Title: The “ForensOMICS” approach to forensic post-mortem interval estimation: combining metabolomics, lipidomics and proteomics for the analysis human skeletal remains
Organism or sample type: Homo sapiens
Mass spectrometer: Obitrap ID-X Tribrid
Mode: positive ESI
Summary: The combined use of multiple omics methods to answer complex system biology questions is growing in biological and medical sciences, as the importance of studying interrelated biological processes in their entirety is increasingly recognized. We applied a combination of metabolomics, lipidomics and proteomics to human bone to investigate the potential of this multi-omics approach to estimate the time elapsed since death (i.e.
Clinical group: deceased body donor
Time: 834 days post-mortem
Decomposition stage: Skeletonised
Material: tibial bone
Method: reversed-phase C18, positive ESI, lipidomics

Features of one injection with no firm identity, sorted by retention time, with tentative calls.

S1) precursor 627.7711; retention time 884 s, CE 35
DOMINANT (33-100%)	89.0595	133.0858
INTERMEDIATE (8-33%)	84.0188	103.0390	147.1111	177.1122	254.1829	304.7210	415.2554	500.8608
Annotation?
Fragments with one fitting formula: 103.0390 C4H7O3+, 89.0595 C4H9O2+. Often a marker: 89.0595 (polyethylene glycol unit); isomers are possible. The spectrum may be mixed.

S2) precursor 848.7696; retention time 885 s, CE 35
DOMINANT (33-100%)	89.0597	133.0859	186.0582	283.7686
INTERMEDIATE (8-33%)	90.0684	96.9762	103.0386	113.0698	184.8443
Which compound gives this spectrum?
Composition C53H102NO6+; not identified further. This scan alone may not settle the call. Some main peaks are unassigned, so the spectrum may be mixed.

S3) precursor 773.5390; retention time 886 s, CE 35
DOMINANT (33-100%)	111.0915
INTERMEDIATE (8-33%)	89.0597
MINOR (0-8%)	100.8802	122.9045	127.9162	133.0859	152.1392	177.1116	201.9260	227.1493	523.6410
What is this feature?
Fragments with one fitting formula: 111.0915 C6H11N2+, 89.0597 C4H9O2+.

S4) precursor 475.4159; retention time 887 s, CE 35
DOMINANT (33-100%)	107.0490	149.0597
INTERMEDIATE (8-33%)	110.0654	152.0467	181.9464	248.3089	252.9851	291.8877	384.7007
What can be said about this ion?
Tentatively octadecyl 3-(3-tert-butyl-4-hydroxyphenyl)propanoate, CCCCCCCCCCCCCCCCCCOC(=O)CCc1ccc(O)c(C(C)(C)C)c1 or a related isomer (C31H54O3, [M+H]+). This scan alone may not settle the call. (p = 0.66).
Possible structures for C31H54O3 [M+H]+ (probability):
- 0.66 octadecyl 3-(3-tert-butyl-4-hydroxyphenyl)propanoate, CCCCCCCCCCCCCCCCCCOC(=O)CCc1ccc(O)c(C(C)(C)C)c1
- 0.04 tetradecyl 3-(3,5-ditert-butyl-4-hydroxyphenyl)propanoate, CCCCCCCCCCCCCCOC(=O)CCc1cc(C(C)(C)C)c(O)c(C(C)(C)C)c1
- 0.30 none of these

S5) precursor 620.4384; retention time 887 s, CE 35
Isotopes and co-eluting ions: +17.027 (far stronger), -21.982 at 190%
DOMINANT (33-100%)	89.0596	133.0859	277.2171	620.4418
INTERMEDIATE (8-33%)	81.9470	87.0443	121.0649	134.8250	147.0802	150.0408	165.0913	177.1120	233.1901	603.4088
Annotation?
Fragments with one fitting formula: 165.0913 C10H13O2+, 121.0649 C8H9O+, 89.0596 C4H9O2+, 87.0443 C4H7O2+. Often a marker: 89.0596 (polyethylene glycol unit); isomers are possible.

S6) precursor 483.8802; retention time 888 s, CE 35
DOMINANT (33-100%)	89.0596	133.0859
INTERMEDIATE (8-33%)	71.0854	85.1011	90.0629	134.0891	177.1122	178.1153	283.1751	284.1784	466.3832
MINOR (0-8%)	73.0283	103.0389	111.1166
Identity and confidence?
Fragments with one fitting formula: 103.0389 C4H7O3+, 89.0596 C4H9O2+, 85.1011 C6H13+, 73.0283 C3H5O2+, 71.0854 C5H11+. Often a marker: 89.0596 (polyethylene glycol unit); isomers are possible. The spectrum may be mixed.

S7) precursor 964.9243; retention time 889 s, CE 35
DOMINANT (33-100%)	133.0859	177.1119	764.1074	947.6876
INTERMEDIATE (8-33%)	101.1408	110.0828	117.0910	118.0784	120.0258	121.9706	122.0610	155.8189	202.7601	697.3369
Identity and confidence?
Fragments with one fitting formula: 117.0910 C6H13O2+.

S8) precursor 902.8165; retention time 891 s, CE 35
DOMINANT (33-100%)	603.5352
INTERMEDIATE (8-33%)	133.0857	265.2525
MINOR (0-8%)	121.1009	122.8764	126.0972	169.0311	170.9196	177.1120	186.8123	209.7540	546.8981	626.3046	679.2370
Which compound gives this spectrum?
C57H108NO6+; most likely C57H104O6 as [M+NH4]+. No structure assigned. This scan alone may not settle the call. (p = 0.91) The spectrum may be mixed.

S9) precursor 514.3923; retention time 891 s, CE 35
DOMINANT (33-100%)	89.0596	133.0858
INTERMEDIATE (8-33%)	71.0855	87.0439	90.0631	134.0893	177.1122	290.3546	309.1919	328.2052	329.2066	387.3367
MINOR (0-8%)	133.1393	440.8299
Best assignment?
Fragments with one fitting formula: 89.0596 C4H9O2+, 87.0439 C4H7O2+, 71.0855 C5H11+. Often a marker: 89.0596 (polyethylene glycol unit); isomers are possible. The spectrum may be mixed.

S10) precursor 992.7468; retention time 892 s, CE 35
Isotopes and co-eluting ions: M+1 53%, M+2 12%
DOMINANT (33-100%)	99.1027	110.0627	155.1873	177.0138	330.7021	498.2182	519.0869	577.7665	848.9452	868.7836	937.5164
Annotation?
Composition C50H106NO17+; not identified further. This scan alone may not settle the call. Some main peaks are unassigned, so the spectrum may be mixed.

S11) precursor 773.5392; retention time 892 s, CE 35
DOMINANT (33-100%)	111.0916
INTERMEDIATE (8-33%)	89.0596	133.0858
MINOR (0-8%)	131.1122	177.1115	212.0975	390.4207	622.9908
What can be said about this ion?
Fragments with one fitting formula: 111.0916 C6H11N2+, 89.0596 C4H9O2+.

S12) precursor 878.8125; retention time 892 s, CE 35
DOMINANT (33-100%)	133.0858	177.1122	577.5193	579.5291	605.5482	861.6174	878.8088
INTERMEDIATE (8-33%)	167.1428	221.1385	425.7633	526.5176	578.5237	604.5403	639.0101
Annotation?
Best ion formula, uncertain: C55H106NO6+. What was isolated is the M+2 isotope of that ion. (p = 0.83) The spectrum may be mixed.

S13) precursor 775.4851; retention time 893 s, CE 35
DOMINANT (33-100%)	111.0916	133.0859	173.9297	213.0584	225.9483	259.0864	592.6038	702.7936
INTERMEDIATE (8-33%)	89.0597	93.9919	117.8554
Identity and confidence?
Fragments with one fitting formula: 111.0916 C6H11N2+, 89.0597 C4H9O2+. Often a marker: 89.0597 (polyethylene glycol unit); isomers are possible.

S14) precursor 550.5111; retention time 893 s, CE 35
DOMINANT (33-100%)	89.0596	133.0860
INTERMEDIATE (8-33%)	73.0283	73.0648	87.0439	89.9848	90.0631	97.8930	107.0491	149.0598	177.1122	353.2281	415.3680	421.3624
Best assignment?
Fragments with one fitting formula: 107.0491 C7H7O+, 89.0596 C4H9O2+, 87.0439 C4H7O2+, 73.0648 C4H9O+, 73.0283 C3H5O2+. Often a marker: 89.0596 (polyethylene glycol unit); isomers are possible.

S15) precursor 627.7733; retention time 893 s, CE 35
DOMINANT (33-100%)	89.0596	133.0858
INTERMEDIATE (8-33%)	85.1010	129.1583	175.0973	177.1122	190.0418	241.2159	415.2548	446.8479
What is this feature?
Fragments with one fitting formula: 89.0596 C4H9O2+, 85.1010 C6H13+. Often a marker: 89.0596 (polyethylene glycol unit); isomers are possible. The spectrum may be mixed.

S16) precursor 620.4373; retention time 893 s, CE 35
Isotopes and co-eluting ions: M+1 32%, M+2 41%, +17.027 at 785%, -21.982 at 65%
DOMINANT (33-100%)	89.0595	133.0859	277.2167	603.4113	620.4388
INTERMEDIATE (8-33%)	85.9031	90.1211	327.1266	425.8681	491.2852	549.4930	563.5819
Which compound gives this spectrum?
Precursor loses NH3 to 603.4113. Tentatively Igepal CA, CC(C)(C)CC(C)(C)c1ccc(OCCOCCOCCOCCOCCOCCOCCOCCOCCO)cc1 or a related isomer (C32H58O10, [M+NH4]+). (p = 0.51).
Possible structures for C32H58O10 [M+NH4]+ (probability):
- 0.38 Igepal CA, CC(C)(C)CC(C)(C)c1ccc(OCCOCCOCCOCCOCCOCCOCCOCCOCCO)cc1
- 0.06 CCCCCCCCc1ccc(OCCOCCOCCOCCOCCOCCOCCOCCOCCO)cc1
- 0.56 none of these

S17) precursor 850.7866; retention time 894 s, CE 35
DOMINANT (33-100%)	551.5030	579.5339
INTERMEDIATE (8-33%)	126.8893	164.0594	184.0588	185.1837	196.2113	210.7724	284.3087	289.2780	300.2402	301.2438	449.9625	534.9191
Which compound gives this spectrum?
Fragment formulas: 579.5339 C37H71O4+, 551.5030 C35H67O4+. C53H104NO6+; most likely C53H100O6 as [M+NH4]+. No structure assigned. Some main peaks are unassigned, so the spectrum may be mixed.

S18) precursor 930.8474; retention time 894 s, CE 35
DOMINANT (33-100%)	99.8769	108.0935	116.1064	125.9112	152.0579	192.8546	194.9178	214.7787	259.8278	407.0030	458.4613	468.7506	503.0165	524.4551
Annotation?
Best ion formula, uncertain: C59H112NO6+. This scan alone may not settle the call. Some main peaks are unassigned, so the spectrum may be mixed.

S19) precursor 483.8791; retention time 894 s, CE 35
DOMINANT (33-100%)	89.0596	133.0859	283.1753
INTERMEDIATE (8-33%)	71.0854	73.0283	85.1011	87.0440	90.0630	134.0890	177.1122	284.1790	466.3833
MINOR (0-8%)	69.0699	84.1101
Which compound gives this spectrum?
Fragments with one fitting formula: 89.0596 C4H9O2+, 87.0440 C4H7O2+, 85.1011 C6H13+, 73.0283 C3H5O2+, 71.0854 C5H11+. Often a marker: 89.0596 (polyethylene glycol unit); isomers are possible. The spectrum may be mixed.

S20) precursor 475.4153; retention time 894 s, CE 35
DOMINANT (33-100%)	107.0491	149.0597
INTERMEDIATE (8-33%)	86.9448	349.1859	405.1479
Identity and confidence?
Best ion formula, uncertain: C31H55O3+. (p = 0.71)

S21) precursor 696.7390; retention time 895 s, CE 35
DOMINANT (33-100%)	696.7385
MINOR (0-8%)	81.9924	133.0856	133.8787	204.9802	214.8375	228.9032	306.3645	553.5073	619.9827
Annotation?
Likely inorganic or metal-containing ion. (p = 0.65)

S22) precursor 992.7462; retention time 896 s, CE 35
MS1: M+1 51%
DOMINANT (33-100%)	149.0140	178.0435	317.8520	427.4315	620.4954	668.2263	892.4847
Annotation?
Composition C50H106NO17+; not identified further. This scan alone may not settle the call. Some main peaks are unassigned, so the spectrum may be mixed.

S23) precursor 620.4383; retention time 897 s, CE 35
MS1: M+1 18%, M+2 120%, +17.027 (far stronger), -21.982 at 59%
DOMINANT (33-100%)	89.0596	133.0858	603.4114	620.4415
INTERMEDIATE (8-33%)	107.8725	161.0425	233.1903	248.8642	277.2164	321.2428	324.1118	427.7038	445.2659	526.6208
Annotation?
Precursor loses NH3 to 603.4114. Fragments with one fitting formula: 89.0596 C4H9O2+. Often a marker: 89.0596 (polyethylene glycol unit); isomers are possible.

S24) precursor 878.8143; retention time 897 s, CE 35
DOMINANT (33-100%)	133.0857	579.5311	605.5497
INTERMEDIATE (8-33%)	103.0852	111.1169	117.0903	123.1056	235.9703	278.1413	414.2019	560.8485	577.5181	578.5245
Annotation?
Fragments with one fitting formula: 111.1169 C8H15+. The spectrum may be mixed.

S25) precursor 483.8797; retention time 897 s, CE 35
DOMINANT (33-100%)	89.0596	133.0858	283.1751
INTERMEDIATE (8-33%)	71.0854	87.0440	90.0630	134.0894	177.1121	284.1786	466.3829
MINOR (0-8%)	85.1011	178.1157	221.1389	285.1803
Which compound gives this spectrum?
Fragments with one fitting formula: 89.0596 C4H9O2+, 87.0440 C4H7O2+, 85.1011 C6H13+, 71.0854 C5H11+. Often a marker: 89.0596 (polyethylene glycol unit); isomers are possible. The spectrum may be mixed.

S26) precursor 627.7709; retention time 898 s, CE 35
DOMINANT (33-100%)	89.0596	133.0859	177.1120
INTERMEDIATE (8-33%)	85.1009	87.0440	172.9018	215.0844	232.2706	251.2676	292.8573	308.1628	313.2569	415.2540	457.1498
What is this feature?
Fragments with one fitting formula: 89.0596 C4H9O2+, 87.0440 C4H7O2+, 85.1009 C6H13+. Often a marker: 89.0596 (polyethylene glycol unit); isomers are possible. The spectrum may be mixed.
